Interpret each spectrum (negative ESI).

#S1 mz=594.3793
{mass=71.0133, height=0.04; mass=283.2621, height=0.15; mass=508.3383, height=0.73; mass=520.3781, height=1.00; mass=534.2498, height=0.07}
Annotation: Precursor loses C2H2O3 to 520.3781. Ranked ion formulas (unconfirmed): C29H57NO9P- (91% of fragment height); C36H52NO6- (91% of fragment height). Observed at 186 s. Collision energy 30.

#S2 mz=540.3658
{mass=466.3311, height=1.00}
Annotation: Tentative composition C26H55NO8P-. Class: Glycerophospholipids. (p = 0.79). Observed at 188 s. Collision energy 30.

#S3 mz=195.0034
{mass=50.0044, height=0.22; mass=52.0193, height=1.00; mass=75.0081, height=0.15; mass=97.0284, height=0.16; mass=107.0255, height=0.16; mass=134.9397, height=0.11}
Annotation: C7H3N2O5-; most likely C7H4N2O5 as [M-H]-. No structure assigned. Observed at 186 s. Collision energy 30.

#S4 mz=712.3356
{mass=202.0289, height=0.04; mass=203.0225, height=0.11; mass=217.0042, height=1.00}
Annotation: Ranked ion formulas (unconfirmed): C35H54NO12S- (100% of fragment height). Observed at 188 s. Collision energy 30.

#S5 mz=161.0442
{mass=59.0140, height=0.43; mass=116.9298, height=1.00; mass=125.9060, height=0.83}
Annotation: Tentative composition C6H9O5-. This spectrum alone may not be enough to confirm it. Much of the strong signal is not assigned to this ion. Observed at 188 s. Collision energy 30.

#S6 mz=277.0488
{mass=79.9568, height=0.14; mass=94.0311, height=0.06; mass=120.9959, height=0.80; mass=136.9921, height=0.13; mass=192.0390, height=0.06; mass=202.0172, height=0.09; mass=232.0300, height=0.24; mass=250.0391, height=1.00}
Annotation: Precursor loses HCN to 250.0391. Ranked ion formulas (unconfirmed): C9H13N2O6S- (89% of fragment height). If right, neutral C9H14N2O6S, [M-H]-. Observed at 188 s. Collision energy 30.

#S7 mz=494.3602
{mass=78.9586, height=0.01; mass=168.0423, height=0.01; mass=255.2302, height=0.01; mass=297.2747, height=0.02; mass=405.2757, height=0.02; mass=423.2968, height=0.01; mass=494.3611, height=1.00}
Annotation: Tentative composition C25H53NO6P-. (p = 0.68). Observed at 188 s. Collision energy 30.
Structure candidates for C25H54NO6P [M-H]-, most likely first: CCCCCCCCCCCCCCCCCCOCC(O)COP(=O)(O)OCCN(C)C, p=14%; not listed, p=86%

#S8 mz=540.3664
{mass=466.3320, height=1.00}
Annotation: Tentative composition C26H55NO8P-. Class: Glycerophospholipids. (p = 0.79). Observed at 188 s. Collision energy 30.

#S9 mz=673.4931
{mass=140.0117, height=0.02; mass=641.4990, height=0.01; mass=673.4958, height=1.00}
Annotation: Tentative composition C36H70N2O7P-. (p = 0.64). Observed at 188 s. Collision energy 30.

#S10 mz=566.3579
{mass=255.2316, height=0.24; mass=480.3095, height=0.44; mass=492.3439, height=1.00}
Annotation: Ranked ion formulas (unconfirmed): C31H53NO6P- (100% of fragment height). If right, neutral C31H54NO6P, [M-H]-. Observed at 186 s. Collision energy 30.

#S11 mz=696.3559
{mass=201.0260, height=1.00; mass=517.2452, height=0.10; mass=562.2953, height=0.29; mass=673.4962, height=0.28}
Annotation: Ranked ion formulas (unconfirmed): C35H54NO13- (80% of fragment height). Observed at 188 s. Collision energy 30.

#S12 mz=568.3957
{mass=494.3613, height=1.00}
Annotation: C28H59NO8P-; most likely C26H56NO6P as [M+CH3COO]-. No structure assigned. Class: Glycerophospholipids. (p = 0.82). Observed at 186 s. Collision energy 30.

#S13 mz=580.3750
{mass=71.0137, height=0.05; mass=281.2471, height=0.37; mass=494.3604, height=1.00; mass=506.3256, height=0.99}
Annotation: By mass alone: 71.0137 C3H3O2-. Ranked ion formulas (unconfirmed): C34H50N3O5- (100% of fragment height). Observed at 187 s. Collision energy 30.

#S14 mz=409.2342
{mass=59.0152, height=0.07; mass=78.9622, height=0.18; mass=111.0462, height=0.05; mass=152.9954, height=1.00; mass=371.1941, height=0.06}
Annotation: C19H38O7P-; most likely C19H39O7P as [M-H]-. No structure assigned. Class: Glycerophospholipids. (p = 0.80). Observed at 188 s. Collision energy 30.

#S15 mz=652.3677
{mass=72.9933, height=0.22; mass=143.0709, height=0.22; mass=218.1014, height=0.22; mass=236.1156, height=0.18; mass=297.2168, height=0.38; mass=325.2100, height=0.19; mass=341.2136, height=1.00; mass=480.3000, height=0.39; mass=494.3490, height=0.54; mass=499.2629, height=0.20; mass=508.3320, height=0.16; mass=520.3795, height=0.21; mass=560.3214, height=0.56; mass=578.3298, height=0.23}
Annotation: By mass alone: 72.9933 C2HO3-. Observed at 186 s. Collision energy 30.

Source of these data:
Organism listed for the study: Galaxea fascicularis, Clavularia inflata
Instrument: ABI Sciex 6600 TripleTOF
Method: HILIC, negative mode
Time: 72 h
Material: whole coral holobiont
Treatment: control (27 °C)
This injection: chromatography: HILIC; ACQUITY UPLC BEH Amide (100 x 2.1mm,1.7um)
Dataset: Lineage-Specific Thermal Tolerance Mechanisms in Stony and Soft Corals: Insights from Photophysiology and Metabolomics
